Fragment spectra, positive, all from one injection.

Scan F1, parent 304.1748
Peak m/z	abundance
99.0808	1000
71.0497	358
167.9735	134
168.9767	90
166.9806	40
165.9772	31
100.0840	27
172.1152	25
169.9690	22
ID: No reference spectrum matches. Formula candidates: C14H26NO6+ (score 0.63, explains 57%). Assuming C14H26NO6+: main product ions: 99.0808 C6H11O+, 71.0497 C4H7O+. RT = 1919 s

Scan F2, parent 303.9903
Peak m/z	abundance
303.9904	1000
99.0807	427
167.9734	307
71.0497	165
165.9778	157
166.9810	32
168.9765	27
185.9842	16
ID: Likely inorganic or metal-containing ion. This scan alone may not settle the call. RT = 1919 s

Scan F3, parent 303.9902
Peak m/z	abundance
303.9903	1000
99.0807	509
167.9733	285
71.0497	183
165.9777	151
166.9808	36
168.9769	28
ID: Likely inorganic or metal-containing ion. This scan alone may not settle the call. RT = 1920 s

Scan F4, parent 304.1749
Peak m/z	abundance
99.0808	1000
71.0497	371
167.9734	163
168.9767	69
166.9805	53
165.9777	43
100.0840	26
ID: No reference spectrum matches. Formula candidates: C14H26NO6+ (score 0.54, explains 63%). Assuming C14H26NO6+: fragment formulas: 99.0808 C6H11O+, 71.0497 C4H7O+. RT = 1921 s

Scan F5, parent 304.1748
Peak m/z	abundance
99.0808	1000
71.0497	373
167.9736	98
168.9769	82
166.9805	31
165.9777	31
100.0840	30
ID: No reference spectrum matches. Formula candidates: C14H26NO6+ (score 0.63, explains 63%). Assuming C14H26NO6+: peaks explained: 99.0808 C6H11O+, 71.0497 C4H7O+. RT = 1922 s

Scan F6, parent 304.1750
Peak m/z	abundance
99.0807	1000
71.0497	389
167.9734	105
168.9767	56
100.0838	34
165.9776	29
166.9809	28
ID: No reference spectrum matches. Formula candidates: C14H26NO6+ (score 0.53, explains 66%). Assuming C14H26NO6+: peaks explained: 99.0807 C6H11O+, 71.0497 C4H7O+. RT = 1923 s

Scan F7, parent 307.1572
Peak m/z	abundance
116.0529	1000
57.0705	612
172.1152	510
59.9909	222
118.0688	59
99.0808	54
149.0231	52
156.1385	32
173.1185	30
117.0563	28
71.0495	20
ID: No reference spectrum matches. No confident formula. By mass alone: 99.0808 C6H11O+, 57.0705 C4H9+. RT = 1923 s

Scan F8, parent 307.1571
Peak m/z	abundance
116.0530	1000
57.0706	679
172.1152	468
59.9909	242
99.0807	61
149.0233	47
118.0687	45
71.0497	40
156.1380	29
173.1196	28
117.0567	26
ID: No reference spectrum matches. No confident formula. By mass alone: 99.0807 C6H11O+, 57.0706 C4H9+. RT = 1925 s

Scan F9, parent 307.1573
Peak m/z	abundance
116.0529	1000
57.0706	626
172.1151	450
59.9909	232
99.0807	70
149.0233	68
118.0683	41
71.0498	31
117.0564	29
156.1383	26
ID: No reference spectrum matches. No confident formula. By mass alone: 99.0807 C6H11O+, 57.0706 C4H9+. RT = 1925 s

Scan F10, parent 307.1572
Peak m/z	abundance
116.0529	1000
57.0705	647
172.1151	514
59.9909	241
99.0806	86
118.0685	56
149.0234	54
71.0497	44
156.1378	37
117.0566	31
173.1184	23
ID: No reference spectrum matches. No confident formula. By mass alone: 99.0806 C6H11O+, 57.0705 C4H9+. RT = 1926 s

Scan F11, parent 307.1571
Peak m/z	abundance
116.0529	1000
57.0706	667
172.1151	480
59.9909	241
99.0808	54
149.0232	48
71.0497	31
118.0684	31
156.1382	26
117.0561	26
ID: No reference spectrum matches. No confident formula. By mass alone: 99.0808 C6H11O+, 57.0706 C4H9+. RT = 1927 s

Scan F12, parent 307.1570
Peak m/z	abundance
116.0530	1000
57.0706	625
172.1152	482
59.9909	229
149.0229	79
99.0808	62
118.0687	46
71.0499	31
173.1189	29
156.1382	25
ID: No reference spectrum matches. No confident formula. By mass alone: 99.0808 C6H11O+, 57.0706 C4H9+. RT = 1927 s

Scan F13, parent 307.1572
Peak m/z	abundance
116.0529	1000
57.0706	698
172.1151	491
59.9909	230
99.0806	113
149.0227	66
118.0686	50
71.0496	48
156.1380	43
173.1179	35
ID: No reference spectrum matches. No confident formula. By mass alone: 99.0806 C6H11O+, 57.0706 C4H9+. RT = 1928 s

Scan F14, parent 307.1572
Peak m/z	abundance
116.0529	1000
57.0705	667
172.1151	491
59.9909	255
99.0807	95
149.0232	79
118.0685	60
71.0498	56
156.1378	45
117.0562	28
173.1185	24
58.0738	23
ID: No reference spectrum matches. No confident formula. By mass alone: 99.0807 C6H11O+, 71.0498 C4H7O+, 57.0705 C4H9+. RT = 1929 s

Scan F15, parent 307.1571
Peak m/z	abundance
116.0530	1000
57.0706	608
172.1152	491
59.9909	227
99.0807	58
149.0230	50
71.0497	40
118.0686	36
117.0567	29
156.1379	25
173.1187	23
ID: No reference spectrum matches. No confident formula. By mass alone: 99.0807 C6H11O+, 57.0706 C4H9+. RT = 1929 s

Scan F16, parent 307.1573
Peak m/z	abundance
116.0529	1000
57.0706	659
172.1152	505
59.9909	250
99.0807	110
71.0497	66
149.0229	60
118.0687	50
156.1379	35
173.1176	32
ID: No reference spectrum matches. No confident formula. By mass alone: 99.0807 C6H11O+, 71.0497 C4H7O+, 57.0706 C4H9+. RT = 1930 s

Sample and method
Source given for the study: environmental samples
Method: carboxylic derivatization
Project: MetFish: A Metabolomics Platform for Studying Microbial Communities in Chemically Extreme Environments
Tags: metabolomics, high-salt samples, microbial communities
